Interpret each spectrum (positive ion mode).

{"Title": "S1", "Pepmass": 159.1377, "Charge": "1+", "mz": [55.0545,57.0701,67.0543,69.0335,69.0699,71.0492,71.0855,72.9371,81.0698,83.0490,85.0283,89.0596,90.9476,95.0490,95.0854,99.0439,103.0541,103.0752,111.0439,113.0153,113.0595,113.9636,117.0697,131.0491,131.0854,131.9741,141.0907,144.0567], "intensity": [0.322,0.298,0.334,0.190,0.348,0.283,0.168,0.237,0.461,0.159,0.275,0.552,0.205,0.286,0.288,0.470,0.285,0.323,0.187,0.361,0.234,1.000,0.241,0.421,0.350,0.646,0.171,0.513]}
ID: Ion C9H19O2+, likely [M+H]+ of C9H18O2; structure open. Retention time: 12 s.

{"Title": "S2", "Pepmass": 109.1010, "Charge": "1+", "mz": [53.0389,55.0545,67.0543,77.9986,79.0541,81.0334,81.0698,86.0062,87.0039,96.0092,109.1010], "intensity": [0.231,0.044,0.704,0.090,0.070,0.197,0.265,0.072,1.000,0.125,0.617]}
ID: Composition C8H13+; not identified further. Possibly formed in the source. Retention time: 16 s.

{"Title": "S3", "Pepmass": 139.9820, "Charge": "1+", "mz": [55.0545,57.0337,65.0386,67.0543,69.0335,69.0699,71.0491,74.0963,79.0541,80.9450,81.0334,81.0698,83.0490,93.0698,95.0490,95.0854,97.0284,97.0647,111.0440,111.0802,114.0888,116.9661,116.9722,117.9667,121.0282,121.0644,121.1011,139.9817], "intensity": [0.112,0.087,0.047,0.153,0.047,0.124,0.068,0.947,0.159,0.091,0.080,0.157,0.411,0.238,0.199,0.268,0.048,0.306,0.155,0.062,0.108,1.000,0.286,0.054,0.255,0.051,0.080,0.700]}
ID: Reads as inorganic or metal-containing ion. A better scan would help confirm this. Estimated probability 0.78. Retention time: 15 s.

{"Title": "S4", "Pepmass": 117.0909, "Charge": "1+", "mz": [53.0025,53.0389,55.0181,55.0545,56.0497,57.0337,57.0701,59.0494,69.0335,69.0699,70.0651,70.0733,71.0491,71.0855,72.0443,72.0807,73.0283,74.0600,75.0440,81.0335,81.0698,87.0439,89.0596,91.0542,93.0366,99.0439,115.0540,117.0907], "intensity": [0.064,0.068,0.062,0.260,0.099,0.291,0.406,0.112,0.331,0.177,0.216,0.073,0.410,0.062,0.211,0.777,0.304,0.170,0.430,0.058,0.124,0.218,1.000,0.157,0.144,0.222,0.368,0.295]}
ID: Neutral losses: C2H4 to 89.0596, C3H6 to 75.0440, C2H6O to 71.0491, C2H4O2 to 57.0701. Low-mass fragments fit 89.0596 C4H9O2+, 87.0439 C4H7O2+, 75.0440 C3H7O2+, 74.0600 C3H8NO+, 73.0283 C3H5O2+, 72.0807 C4H10N+, 72.0443 C3H6NO+, 71.0855 C5H11+, 71.0491 C4H7O+, 70.0651 C4H8N+, 69.0699 C5H9+, 59.0494 C3H7O+, 57.0701 C4H9+, 57.0337 C3H5O+, 56.0497 C3H6N+, 55.0545 C4H7+. Commonly read as 89.0596 (polyethylene glycol unit), 70.0651 (proline immonium), though other structures fit. Retention time: 11 s.

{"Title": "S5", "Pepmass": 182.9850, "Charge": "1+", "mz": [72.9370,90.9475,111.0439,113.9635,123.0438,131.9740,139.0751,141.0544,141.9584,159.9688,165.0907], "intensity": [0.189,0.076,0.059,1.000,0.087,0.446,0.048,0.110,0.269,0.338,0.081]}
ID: Reads as inorganic or metal-containing ion. Estimated probability 0.80. Retention time: 14 s.

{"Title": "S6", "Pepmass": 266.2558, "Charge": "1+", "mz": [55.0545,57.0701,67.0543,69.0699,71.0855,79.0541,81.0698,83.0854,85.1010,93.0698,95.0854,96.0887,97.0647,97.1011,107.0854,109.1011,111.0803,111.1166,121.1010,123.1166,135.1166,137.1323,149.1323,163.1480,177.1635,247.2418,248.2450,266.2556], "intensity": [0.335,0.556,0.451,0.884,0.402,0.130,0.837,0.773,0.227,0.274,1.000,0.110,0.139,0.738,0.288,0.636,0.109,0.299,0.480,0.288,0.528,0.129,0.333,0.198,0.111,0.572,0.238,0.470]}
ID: Low-mass fragments fit 85.1010 C6H13+, 71.0855 C5H11+, 57.0701 C4H9+, 55.0545 C4H7+. Retention time: 8 s.

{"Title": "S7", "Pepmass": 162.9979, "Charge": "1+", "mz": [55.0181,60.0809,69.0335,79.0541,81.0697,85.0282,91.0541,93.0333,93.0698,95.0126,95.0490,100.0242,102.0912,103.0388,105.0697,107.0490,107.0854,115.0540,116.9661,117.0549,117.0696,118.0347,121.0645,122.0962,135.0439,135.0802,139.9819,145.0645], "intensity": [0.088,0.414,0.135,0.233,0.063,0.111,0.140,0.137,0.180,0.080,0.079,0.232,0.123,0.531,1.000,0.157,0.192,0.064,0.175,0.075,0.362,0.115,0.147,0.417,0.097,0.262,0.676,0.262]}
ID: Reads as inorganic or metal-containing ion. A better scan would help confirm this. Estimated probability 0.78. Retention time: 15 s.

{"Title": "S8", "Pepmass": 321.1682, "Charge": "1+", "mz": [95.0490,119.0854,121.1008,123.0440,141.0544,145.1011,151.0390,161.0959,163.1113,181.1219,200.9187,210.9767,224.9561,225.1266,228.9128,228.9864,239.0699,243.0024,252.8729,256.9079,257.0809,257.1527,267.1377,274.9190,285.1479,299.0685,303.1593,321.1687], "intensity": [0.320,0.179,0.355,0.379,0.208,0.344,0.248,0.255,0.608,0.465,0.193,0.274,0.318,0.189,0.190,0.178,0.376,0.404,0.226,0.326,0.968,0.288,0.480,0.221,0.650,0.245,0.752,1.000], "annotation": ["C6H7O+","C9H11+","C9H13+","C7H7O2+","C7H9O3+","C11H13+","C8H7O3+","C11H13O+","C11H15O+","C11H17O2+","","","","C16H17O+ (loss of C2H8O4)","","","","","","","","C17H21O2+ (loss of CH2O2 + H2O)","C18H19O2+ (loss of 3 H2O)","","C18H21O3+ (loss of 2 H2O)","","C18H23O4+ (loss of H2O)","C18H25O5+ (precursor)"]}
ID: Ion C18H25O5+, likely [M+H]+ of C18H24O5; structure open. Estimated probability 0.83. Retention time: 19 s.

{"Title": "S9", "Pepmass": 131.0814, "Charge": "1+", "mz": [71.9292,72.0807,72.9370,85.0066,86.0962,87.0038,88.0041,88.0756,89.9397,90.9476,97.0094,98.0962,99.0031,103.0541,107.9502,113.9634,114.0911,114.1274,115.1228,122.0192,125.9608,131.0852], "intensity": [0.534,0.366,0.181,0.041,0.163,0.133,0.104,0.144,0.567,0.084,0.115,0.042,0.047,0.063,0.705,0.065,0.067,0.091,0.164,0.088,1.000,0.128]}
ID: Ion formula probably C5H11N2O2+. A better scan would help confirm this. Some main peaks are unassigned, so the spectrum may be mixed. Retention time: 13 s.

{"Title": "S10", "Pepmass": 186.1122, "Charge": "1+", "mz": [55.0545,57.0701,67.0543,69.0699,79.0541,81.0698,82.0731,83.0854,85.0283,93.0698,95.0854,97.0647,102.0548,102.0912,107.0854,113.9635,121.1010,122.1043,123.0803,123.1166,125.0595,131.0854,131.9740,139.1115,149.0959,149.1322,167.1064,168.1102], "intensity": [0.092,0.492,0.330,0.229,0.211,1.000,0.113,0.151,0.315,0.311,0.162,0.123,0.385,0.414,0.103,0.124,0.919,0.171,0.079,0.265,0.129,0.080,0.108,0.107,0.208,0.111,0.514,0.117], "annotation": ["C4H7+","C4H9+","C5H7+","C5H9+","C6H7+","C6H9+","","C6H11+","C4H5O2+","C7H9+ (loss of C2H7NO3)","C7H11+ (loss of C2H5NO3)","C6H9O+ (loss of C3H7NO2)","C4H8NO2+ (loss of C5H8O)","C5H12NO+ (loss of C4H4O2)","C8H11+ (loss of CH5NO3)","","","","C8H11O+ (loss of CH5NO2)","","C7H9O2+ (loss of C2H7NO)","","","","","","",""]}
ID: Ion C9H16NO3+, likely [M+H]+ of C9H15NO3; structure open. A better scan would help confirm this. Estimated probability 0.77. Retention time: 6 s.
Chance of each structure for C9H15NO3 [M+H]+: 0.06 CC(=O)CC(=O)NC(=O)CC(C)C (in silico); 0.05 2-methyl-N-(3-oxobutanoyl)butanamide, CCC(C)C(=O)NC(=O)CC(C)=O; 0.04 N-(3-oxobutanoyl)pentanamide, CCCCC(=O)NC(=O)CC(C)=O; 0.85 not listed

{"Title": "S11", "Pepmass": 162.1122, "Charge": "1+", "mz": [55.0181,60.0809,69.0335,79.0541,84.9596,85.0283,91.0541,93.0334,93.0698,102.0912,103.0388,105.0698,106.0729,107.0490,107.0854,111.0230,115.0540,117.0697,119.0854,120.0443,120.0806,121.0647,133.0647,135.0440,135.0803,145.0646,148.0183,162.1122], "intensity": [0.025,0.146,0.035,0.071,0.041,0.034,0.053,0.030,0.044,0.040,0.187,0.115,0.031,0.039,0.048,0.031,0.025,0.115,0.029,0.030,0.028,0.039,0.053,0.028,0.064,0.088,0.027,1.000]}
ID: Composition C7H16NO3+; not identified further. Retention time: 16 s.

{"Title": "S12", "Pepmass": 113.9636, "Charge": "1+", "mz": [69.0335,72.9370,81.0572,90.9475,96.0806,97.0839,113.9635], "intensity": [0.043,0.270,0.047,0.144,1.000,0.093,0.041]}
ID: Likely iron adduct ion: FeC2H4NO+. A better scan would help confirm this. Estimated probability 0.95. Retention time: 13 s.

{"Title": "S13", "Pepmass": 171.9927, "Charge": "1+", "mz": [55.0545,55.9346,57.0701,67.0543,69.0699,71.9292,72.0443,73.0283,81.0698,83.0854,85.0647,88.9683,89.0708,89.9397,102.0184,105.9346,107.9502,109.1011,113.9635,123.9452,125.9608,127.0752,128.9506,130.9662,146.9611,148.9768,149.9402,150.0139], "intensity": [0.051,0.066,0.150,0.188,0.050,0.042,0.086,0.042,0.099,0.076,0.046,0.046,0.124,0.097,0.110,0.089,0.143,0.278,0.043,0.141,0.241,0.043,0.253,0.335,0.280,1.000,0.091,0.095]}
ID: Reads as inorganic or metal-containing ion. A better scan would help confirm this. Estimated probability 0.78. Retention time: 15 s.

{"Title": "S14", "Pepmass": 337.2725, "Charge": "1+", "mz": [55.0545,57.0338,57.0701,67.0543,69.0699,71.0854,79.0541,81.0698,83.0854,93.0699,95.0854,97.1009,107.0853,109.1011,111.0439,111.1167,119.0854,121.1012,123.1166,133.1011,135.1170,137.1324,147.1172,149.1313,161.1325,263.2369,319.2614,337.2733], "intensity": [0.305,0.186,0.247,0.530,0.520,0.188,0.133,0.917,0.549,0.292,1.000,0.357,0.219,0.643,0.127,0.161,0.138,0.280,0.281,0.187,0.214,0.119,0.195,0.169,0.108,0.151,0.131,0.618], "annotation": ["C4H7+","C3H5O+","C4H9+","C5H7+","C5H9+","C5H11+","C6H7+","C6H9+","C6H11+","C7H9+","C7H11+","C7H13+","C8H11+","C8H13+","C6H7O2+","C8H15+","C9H11+","C9H13+","C9H15+","C10H13+","C10H15+","C10H17+","C11H15+","C11H17+","C12H17+","C18H31O+ (loss of C3H6O2)","","C21H37O3+ (precursor)"]}
ID: A weak lead: MG 18:2, C21H38O4, [M+H-H2O]+. Estimated probability 0.56. Retention time: 12 s.

{"Title": "S15", "Pepmass": 355.2832, "Charge": "1+", "mz": [55.0546,57.0701,67.0543,69.0699,71.0855,79.0543,81.0698,83.0854,93.0697,95.0854,97.1010,107.0855,109.1011,119.0851,121.1010,123.1168,133.1009,135.1168,137.1323,147.1164,149.1322,161.1323,163.1476,165.1637,175.1483,245.2260,263.2366,337.2727], "intensity": [0.157,0.312,0.504,0.399,0.239,0.147,1.000,0.429,0.251,0.974,0.316,0.293,0.587,0.172,0.431,0.390,0.239,0.274,0.182,0.224,0.270,0.274,0.250,0.130,0.176,0.657,0.632,0.270], "annotation": ["C4H7+","C4H9+","C5H7+","C5H9+","C5H11+","C6H7+","C6H9+","C6H11+","C7H9+","C7H11+","C7H13+","C8H11+","C8H13+","C9H11+","C9H13+","C9H15+","C10H13+","C10H15+","C10H17+","C11H15+","C11H17+","C12H17+","C12H19+","C12H21+","C13H19+","C18H29+","C18H31O+ (loss of C3H8O3)","C21H37O3+ (loss of H2O)"]}
ID: Ion C21H39O4+, likely [M+H]+ of C21H38O4; structure open. Estimated probability 0.97. Retention time: 8 s.

{"Title": "S16", "Pepmass": 229.1430, "Charge": "1+", "mz": [55.0545,57.0337,57.0701,67.0543,69.0699,71.0491,71.0855,81.0698,83.0490,83.0854,85.1011,89.0595,93.0697,95.0854,103.0751,105.0699,109.1011,115.9639,119.0854,121.1012,133.9745,147.1166,155.1062,168.0652,173.1173,201.0909,211.0771,229.1430], "intensity": [0.109,0.153,0.312,0.532,0.191,0.094,0.172,0.178,0.077,0.176,0.099,0.113,0.084,0.203,0.089,0.091,1.000,0.174,0.119,0.079,0.104,0.081,0.113,0.212,0.313,0.181,0.083,0.400], "annotation": ["C4H7+","C3H5O+","C4H9+","C5H7+","C5H9+","C4H7O+","C5H11+","C6H9+","C5H7O+","C6H11+","C6H13+","C4H9O2+","C7H9+","C7H11+","C5H11O2+","C8H9+","C8H13+","","C9H11+","C9H13+","","C11H15+ (loss of CH6O4)","C9H15O2+ (loss of C3H6O2)","","C9H17O3+ (loss of C3H4O)","","","C12H21O4+ (precursor)"]}
ID: Ion C12H21O4+, likely [M+H]+ of C12H20O4; structure open. Estimated probability 0.81. Retention time: 8 s.

{"Title": "S17", "Pepmass": 304.1752, "Charge": "1+", "mz": [69.0335,113.0595,165.0658,208.8826,226.8933,253.8804,274.9981,280.8676,287.1638], "intensity": [0.041,1.000,0.059,0.114,0.185,0.067,0.083,0.064,0.046], "annotation": ["C4H5O+ (piece *C(=O)C(=C)C)","C6H9O2+ (piece *CCOC(=O)C(=C)C)","","","","","","",""]}
ID: [M+NH4]+ of C14H22O6, probably C=C(C)C(=O)OCCOCCOCCOC(=O)C(=C)C. Estimated probability 0.71. Retention time: 19 s.
Chance of each structure for C14H22O6 [M+NH4]+: 0.71 C=C(C)C(=O)OCCOCCOCCOC(=O)C(=C)C; 0.29 not listed

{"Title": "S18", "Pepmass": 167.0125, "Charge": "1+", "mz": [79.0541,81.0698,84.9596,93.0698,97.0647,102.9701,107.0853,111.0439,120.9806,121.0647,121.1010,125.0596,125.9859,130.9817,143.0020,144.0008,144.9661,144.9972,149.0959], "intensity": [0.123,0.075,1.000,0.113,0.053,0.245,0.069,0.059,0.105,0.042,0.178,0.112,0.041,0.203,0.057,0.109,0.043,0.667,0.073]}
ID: Reads as inorganic or metal-containing ion. Estimated probability 0.80. Retention time: 18 s.

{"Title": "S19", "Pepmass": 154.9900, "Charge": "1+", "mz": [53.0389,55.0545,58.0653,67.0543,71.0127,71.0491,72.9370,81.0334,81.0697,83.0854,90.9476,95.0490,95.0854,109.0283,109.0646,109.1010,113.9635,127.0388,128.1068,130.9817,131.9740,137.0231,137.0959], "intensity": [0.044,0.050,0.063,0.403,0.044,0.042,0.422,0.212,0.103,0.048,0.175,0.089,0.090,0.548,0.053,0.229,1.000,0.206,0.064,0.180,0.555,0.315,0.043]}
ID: Likely iron adduct ion: FeC4H7N2O+. Estimated probability 0.93. Retention time: 15 s.

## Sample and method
Acquired on: Q Exactive
Study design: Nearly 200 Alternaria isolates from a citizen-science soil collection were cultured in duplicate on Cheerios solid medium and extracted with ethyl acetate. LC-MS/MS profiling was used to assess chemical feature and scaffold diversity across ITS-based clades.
Run type: blank
Method: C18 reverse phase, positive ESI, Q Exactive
Project: Chemical and Genetic Fungal Diversity
Repository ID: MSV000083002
